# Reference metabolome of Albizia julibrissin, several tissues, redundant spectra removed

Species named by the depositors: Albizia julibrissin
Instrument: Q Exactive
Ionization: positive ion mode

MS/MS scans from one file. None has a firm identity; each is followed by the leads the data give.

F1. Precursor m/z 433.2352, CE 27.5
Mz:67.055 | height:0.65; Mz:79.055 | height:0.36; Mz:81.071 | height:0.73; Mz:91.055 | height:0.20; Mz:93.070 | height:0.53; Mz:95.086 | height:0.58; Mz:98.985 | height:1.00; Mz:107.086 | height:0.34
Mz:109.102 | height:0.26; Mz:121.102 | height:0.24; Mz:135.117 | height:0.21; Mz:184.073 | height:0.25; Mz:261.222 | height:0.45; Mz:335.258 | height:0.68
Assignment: Losses from the precursor: H3PO4 to 335.258. Low-mass fragments fit 135.117 C10H15+, 121.102 C9H13+, 109.102 C8H13+, 107.086 C8H11+, 95.086 C7H11+, 93.070 C7H9+, 91.055 C7H7+.

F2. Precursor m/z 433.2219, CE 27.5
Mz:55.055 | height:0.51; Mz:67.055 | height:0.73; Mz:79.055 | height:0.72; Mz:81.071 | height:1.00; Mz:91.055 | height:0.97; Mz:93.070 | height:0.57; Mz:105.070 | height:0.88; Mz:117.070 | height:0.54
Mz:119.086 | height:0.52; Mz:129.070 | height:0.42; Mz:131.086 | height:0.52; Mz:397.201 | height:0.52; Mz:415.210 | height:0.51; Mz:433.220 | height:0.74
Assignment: Losses from the precursor: 2 H2O to 397.201. Low-mass fragments fit 131.086 C10H11+, 129.070 C10H9+, 119.086 C9H11+, 117.070 C9H9+, 105.070 C8H9+, 93.070 C7H9+, 91.055 C7H7+.

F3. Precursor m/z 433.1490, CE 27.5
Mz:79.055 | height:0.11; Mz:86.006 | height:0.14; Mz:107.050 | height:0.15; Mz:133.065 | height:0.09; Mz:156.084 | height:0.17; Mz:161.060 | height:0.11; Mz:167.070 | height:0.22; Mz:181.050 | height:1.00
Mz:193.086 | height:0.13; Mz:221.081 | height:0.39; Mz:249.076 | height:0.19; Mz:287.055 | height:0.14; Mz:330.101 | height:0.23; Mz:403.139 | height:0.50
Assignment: C22H25O9+; most likely C22H24O9 as [M+H]+. No structure assigned. Estimated probability 0.82.
Chance of each structure for C22H24O9 [M+H]+: 0.18 C=C(C(=O)c1cc(OC)c(O)c(OC)c1)C(CO)C(=O)c1cc(OC)c(O)c(OC)c1; 0.09 COc1cc(C2OC(=O)C3C(c4cc(OC)c(O)c(OC)c4)OCC23)cc(OC)c1O (in silico); 0.73 other
Annotated peaks: 79.055: C6H7+; 107.050: C7H7O+; 133.065: C9H9O+; 161.060: C10H9O2+; 167.070: C9H11O3+; 181.050: C9H9O4+; 193.086: C11H13O3+; 221.081: C12H13O4+; 249.076: C13H13O5+; 287.055: C15H11O6+; 403.139: C21H23O8+ (CH2O lost)

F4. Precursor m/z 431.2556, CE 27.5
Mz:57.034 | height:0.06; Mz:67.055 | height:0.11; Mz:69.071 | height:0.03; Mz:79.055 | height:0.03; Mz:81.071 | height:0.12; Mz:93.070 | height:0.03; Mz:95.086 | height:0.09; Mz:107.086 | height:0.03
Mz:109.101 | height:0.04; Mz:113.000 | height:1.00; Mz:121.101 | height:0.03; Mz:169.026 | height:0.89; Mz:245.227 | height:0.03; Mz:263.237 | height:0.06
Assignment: Tentative formulas, best first: C22H40O6P+ (74% of fragment height). Top candidate: [M+H]+ of C22H39O6P. Assuming C22H40O6P+: fragment formulas: 263.237 C18H31O+, 169.026 C4H10O5P+, 113.000 CH6O4P+, 109.101 C8H13+, 95.086 C7H11+, 81.071 C6H9+, 67.055 C5H7+, 57.034 C3H5O+.

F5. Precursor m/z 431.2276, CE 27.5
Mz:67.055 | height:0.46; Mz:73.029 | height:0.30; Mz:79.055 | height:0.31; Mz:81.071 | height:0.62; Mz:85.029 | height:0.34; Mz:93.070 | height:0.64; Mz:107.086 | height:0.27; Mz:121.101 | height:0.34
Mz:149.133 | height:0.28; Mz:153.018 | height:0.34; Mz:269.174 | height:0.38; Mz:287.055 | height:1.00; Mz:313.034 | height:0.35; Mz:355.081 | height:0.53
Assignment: Ion formula C21H35O9+; adduct and structure open. Estimated probability 0.95.
Annotated peaks: 67.055: C5H7+; 73.029: C3H5O2+; 79.055: C6H7+; 81.071: C6H9+; 85.029: C4H5O2+; 93.070: C7H9+; 107.086: C8H11+; 121.101: C9H13+; 149.133: C11H17+; 153.018: C7H5O4+; 269.174: C15H25O4+

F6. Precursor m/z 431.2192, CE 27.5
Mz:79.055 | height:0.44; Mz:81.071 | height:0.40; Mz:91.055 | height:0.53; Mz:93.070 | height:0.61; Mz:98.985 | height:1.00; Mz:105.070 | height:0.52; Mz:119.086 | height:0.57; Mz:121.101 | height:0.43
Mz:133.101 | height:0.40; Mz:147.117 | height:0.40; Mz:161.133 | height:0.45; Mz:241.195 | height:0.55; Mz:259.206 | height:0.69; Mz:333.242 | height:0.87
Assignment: Likely the lipid LPA 18:4 (C21H35O7P, [M+H]+). Estimated probability 0.80.
Annotated peaks: 79.055: C6H7+; 81.071: C6H9+; 91.055: C7H7+; 93.070: C7H9+; 98.985: H4O4P+; 105.070: C8H9+; 119.086: C9H11+; 121.101: C9H13+; 133.101: C10H13+; 147.117: C11H15+; 161.133: C12H17+; 241.195: C18H25+; 259.206: C18H27O+; 333.242: C21H33O3+ (H3PO4 lost)

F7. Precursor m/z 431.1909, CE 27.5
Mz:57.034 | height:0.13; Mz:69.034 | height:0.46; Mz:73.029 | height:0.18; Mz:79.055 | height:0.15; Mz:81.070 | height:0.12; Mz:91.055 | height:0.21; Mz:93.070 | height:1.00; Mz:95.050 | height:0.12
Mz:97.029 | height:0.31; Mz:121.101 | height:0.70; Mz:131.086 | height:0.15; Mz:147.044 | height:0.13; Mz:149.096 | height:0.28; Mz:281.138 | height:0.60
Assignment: Best ion formula, uncertain: C20H31O10+. Estimated probability 0.78.
Annotated peaks: 57.034: C3H5O+; 69.034: C4H5O+; 73.029: C3H5O2+; 79.055: C6H7+; 81.070: C6H9+; 91.055: C7H7+; 93.070: C7H9+; 95.050: C6H7O+; 97.029: C5H5O2+; 121.101: C9H13+; 131.086: C10H11+; 147.044: C9H7O2+; 149.096: C10H13O+; 281.138: C15H21O5+

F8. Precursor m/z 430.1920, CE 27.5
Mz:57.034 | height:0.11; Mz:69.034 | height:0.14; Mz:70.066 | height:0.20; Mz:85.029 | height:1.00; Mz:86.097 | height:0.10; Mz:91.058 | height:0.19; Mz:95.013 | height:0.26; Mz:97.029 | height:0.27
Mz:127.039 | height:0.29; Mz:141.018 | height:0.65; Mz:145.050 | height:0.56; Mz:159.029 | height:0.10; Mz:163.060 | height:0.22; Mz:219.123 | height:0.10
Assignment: Low-mass fragments fit 159.029 C6H7O5+, 145.050 C6H9O4+, 141.018 C6H5O4+, 127.039 C6H7O3+, 97.029 C5H5O2+, 95.013 C5H3O2+, 86.097 C5H12N+.
